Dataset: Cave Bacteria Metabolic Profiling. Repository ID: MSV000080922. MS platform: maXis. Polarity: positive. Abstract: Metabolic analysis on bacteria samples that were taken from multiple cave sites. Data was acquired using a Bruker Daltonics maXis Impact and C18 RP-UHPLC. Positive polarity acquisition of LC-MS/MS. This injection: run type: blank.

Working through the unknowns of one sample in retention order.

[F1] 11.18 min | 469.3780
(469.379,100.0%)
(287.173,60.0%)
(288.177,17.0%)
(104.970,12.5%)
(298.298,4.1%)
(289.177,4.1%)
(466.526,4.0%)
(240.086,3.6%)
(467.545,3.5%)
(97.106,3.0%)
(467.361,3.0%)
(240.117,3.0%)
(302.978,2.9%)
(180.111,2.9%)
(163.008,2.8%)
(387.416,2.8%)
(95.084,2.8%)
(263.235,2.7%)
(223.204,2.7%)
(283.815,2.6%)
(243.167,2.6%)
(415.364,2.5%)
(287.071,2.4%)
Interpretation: Ion formula probably C26H55NaO3P+.
Peak formulas, by exact mass: 104.970 = H3NaO3P+ | 287.173 = C13H29NaO3P+ | 469.379 = C26H55NaO3P+ precursor
Possible structures for C26H55O3P [M+Na]+ (probability): ditridecyl hydrogen phosphite, CCCCCCCCCCCCCOP(O)OCCCCCCCCCCCCC (0.38) | something else (0.62)

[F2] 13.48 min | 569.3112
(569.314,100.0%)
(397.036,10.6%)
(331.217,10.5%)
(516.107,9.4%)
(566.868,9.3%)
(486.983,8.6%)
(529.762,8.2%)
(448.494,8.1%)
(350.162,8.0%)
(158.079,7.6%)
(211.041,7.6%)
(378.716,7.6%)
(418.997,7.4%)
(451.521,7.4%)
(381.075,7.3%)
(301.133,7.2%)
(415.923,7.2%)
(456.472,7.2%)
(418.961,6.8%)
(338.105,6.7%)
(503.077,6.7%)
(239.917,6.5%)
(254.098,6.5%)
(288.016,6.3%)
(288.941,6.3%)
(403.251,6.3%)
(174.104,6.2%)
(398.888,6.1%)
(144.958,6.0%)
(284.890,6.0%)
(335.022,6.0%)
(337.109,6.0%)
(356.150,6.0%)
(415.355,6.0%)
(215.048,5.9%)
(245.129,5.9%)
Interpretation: Ion formula probably C24H50NaO13+. Another ion of the same compound would help confirm this.

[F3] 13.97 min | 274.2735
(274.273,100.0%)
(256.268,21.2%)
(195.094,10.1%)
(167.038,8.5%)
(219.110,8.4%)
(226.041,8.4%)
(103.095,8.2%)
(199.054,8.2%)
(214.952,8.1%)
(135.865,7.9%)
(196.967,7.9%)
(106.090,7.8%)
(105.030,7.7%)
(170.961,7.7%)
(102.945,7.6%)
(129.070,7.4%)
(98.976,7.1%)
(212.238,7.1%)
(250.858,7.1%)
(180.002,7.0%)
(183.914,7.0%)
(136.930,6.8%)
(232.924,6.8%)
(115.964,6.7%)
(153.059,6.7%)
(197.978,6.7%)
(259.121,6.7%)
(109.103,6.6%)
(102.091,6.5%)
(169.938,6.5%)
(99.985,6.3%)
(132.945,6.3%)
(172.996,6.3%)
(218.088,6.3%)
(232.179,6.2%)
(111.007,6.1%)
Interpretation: Ion formula probably C16H36NO2+. A better scan would help confirm this.
